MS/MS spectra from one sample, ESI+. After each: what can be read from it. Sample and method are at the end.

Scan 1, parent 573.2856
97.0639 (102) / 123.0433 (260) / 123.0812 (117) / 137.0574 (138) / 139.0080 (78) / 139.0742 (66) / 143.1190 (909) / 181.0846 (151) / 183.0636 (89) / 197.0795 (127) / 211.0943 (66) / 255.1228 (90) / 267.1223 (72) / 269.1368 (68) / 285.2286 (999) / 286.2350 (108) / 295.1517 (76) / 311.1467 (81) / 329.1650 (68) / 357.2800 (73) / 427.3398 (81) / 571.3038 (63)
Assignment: Fragments with one fitting formula: 143.1190 C7H15N2O+. Formula: undetermined. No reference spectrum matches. tR 342 s.

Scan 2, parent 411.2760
79.0555 (25) / 100.1126 (59) C6H14N+ / 103.0556 (28) / 105.0706 (760) C8H9+ (piece *C(C)c1ccccc1) / 106.0745 (47) / 117.1385 (64) C6H17N2+ / 123.0402 (40) / 126.0919 (53) C7H12NO+ / 143.1183 (999) C7H15N2O+ / 144.1217 (87) / 160.1451 (214) C7H18N3O+ / 161.1486 (24) / 163.0730 (27) / 186.1241 (421) C8H16N3O2+ / 187.1295 (33) / 203.1498 (26) / 209.0795 (43) / 223.0956 (33) / 264.2067 (48) C15H26N3O+ (piece *NCCCCCCNC(=O)NC(C)c1ccccc1) / 290.1863 (255) C16H24N3O2+ (piece *C(=O)NCCCCCCNC(=O)NC(C)c1ccccc1) / 291.1913 (37)
Assignment: Likely CC(NC(=O)NCCCCCCNC(=O)NC(C)c1ccccc1)c1ccccc1 (C24H34N4O2, [M+H]+). Likely class: Benzene and substituted derivatives. tR 347 s.
Ranked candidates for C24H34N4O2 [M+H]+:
  CC(NC(=O)NCCCCCCNC(=O)NC(C)c1ccccc1)c1ccccc1 (78%)
  not listed (22%)

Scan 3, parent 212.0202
79.0555 (27) / 84.9605 (28) / 91.0549 (35) / 109.0105 (62) C6H5S+ / 109.0994 (27) / 110.0134 (38) / 111.0797 (29) / 119.0863 (28) / 121.1006 (29) / 122.0058 (28) / 123.0809 (40) / 124.0208 (105) / 135.0139 (235) C7H5NS+• / 136.0211 (161) / 139.0062 (30) / 165.9789 (255) C7H4NS2+ (C2H6O lost) / 166.9810 (37) / 167.9937 (999) C7H6NS2+ (C2H4O lost) / 168.9978 (71) / 169.9903 (124) / 194.0093 (134) C9H8NS2+ (H2O lost) / 212.0170 (36)
Assignment: Likely 2-(1,3-benzothiazol-2-ylsulfanyl)ethanol, OCCSc1nc2ccccc2s1 (C9H9NOS2, [M+H]+). Likely class: Benzothiazoles. tR 288 s.
Ranked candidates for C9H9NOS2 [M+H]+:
  2-(1,3-benzothiazol-2-ylsulfanyl)ethanol, OCCSc1nc2ccccc2s1 (72%)
  1-(1,3-benzothiazol-2-ylsulfanyl)ethanol, CC(O)Sc1nc2ccccc2s1 (3%)
  2-(2,1-benzothiazol-3-ylsulfanyl)ethanol, OCCSc1snc2ccccc12 (3%)
  not listed (22%)

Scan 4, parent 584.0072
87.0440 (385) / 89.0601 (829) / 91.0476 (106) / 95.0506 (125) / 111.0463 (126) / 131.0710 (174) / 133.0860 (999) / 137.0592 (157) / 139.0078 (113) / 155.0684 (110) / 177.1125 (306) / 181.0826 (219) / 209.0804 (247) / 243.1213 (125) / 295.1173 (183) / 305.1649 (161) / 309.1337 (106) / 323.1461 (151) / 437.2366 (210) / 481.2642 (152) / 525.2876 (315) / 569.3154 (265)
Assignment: Fragments with one fitting formula: 95.0506 C6H7O+, 89.0601 C4H9O2+, 87.0440 C4H7O2+. Possible markers: 89.0601 (polyethylene glycol unit). Formula: undetermined. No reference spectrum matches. tR 283 s.

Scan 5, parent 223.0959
81.0730 (36) / 91.0546 (43) C7H7+ / 95.0870 (48) C7H11+ / 109.0643 (50) C7H9O+ / 119.0852 (58) C9H11+ / 121.0289 (100) C7H5O2+ / 121.0665 (54) / 123.0832 (111) / 135.0440 (93) C8H7O2+ (C4H8O2 lost) / 135.0814 (68) C9H11O+ (C3H4O3 lost) / 139.0402 (256) C7H7O3+ (C5H8O lost) / 152.0492 (115) / 163.0746 (199) / 177.0878 (39) / 181.0870 (999) / 182.0871 (118)
Assignment: The ion is C12H15O4+. Likely class: Fatty Acyls. tR 309 s.
Ranked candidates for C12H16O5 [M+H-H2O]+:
  CMPF, CCCc1oc(CCC(=O)O)c(C(=O)O)c1C (30%)
  not listed (70%)

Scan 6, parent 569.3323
73.0281 (139) C3H5O2+ / 87.0446 (230) C4H7O2+ / 89.0603 (999) C4H9O2+ / 95.0496 (97) C6H7O+ / 97.0672 (135) / 113.0594 (196) C6H9O2+ / 131.0725 (116) / 133.0864 (989) C6H13O3+ / 137.0610 (333) / 155.0703 (324) C8H11O3+ / 175.0546 (133) / 177.1126 (358) C8H17O4+ / 209.0778 (172) / 233.0689 (103) / 249.1112 (99) / 261.1310 (111) / 267.1186 (135) C21H15+ / 305.1605 (110) C14H25O7+ / 349.1825 (168) / 437.2376 (294) C20H37O10+ / 481.2647 (255) / 525.2896 (242)
Assignment: Best ion formula, uncertain: C30H49O10+. A better scan would help confirm this. tR 281 s.

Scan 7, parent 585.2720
123.0420 (102) / 137.0581 (76) / 179.1043 (77) C6H15N2O4+ / 181.0833 (86) / 197.0776 (97) / 209.0779 (89) / 223.0948 (95) C7H15N2O6+ / 225.1015 (77) / 255.1241 (90) / 267.1152 (235) C16H15N2O2+ / 281.1345 (109) C22H17+ / 282.1120 (154) / 285.1247 (512) C16H17N2O3+ / 286.1311 (152) C13H20NO6+ / 287.1396 (242) C16H19N2O3+ / 288.1404 (97) / 299.1404 (999) C17H19N2O3+ / 300.1433 (105) / 301.1522 (101) C12H21N4O5+ / 568.2444 (519) C33H34N3O6+ (NH3 lost) / 569.2486 (190) / 585.2710 (470) precursor
Assignment: Best ion formula, uncertain: C33H37N4O6+. Likely class: Tetrapyrroles and derivatives. tR 321 s.
Ranked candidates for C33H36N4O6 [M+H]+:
  C=CC1=C(C)C(=O)NC1=Cc1[nH]c(Cc2[nH]c(C=C3N=C4OCCC4=C3C)c(C)c2CCC(=O)O)c(CCC(=O)O)c1C (14%)
  C=C=c1c(C)c(O)[nH]c1=Cc1[nH]c(Cc2[nH]c(C=c3[nH]c(O)c(C)c3=C=C)c(C)c2CCC(=O)O)c(CCC(=O)O)c1C (13%)
  Lumirubin, C=CC1=C(C)C(=Cc2[nH]c(CC3=C(CCC(=O)O)C4(C)CC=C5C(=CC4=N3)NC(=O)C5C)c(CCC(=O)O)c2C)NC1=O (11%)
  CC=C1C(=Cc2[nH]c(C=c3[nH]c4c(c3CCC(=O)O)CCC3=C(CC)C(=O)N=C3C=4)c(CCC(=O)O)c2C)NC(=O)C1C (4%)
  not listed (58%)

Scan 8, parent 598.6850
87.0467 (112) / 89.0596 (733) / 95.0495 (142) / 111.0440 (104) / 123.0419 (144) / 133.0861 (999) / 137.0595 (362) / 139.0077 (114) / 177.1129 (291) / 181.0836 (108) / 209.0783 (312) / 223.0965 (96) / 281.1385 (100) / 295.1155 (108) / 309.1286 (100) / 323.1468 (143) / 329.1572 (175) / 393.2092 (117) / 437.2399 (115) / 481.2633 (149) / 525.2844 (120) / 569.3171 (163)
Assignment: Fragments with one fitting formula: 89.0596 C4H9O2+. Possible markers: 89.0596 (polyethylene glycol unit). Formula: undetermined. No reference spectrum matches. tR 285 s.

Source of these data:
Study organism: Homo sapiens
Instrument: maXis
Study design: A foodomics reference dataset profiling metabolites of many foods, beverages, feces and plasma by untargeted LC-MS/MS. Each run is a different food item, so there is no designed comparison between conditions.
Sample: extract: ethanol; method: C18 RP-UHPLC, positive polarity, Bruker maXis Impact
Project: CIAO C18-LC-MS/MS Positive Polarity
Tags: fecal, plasma, food
MassIVE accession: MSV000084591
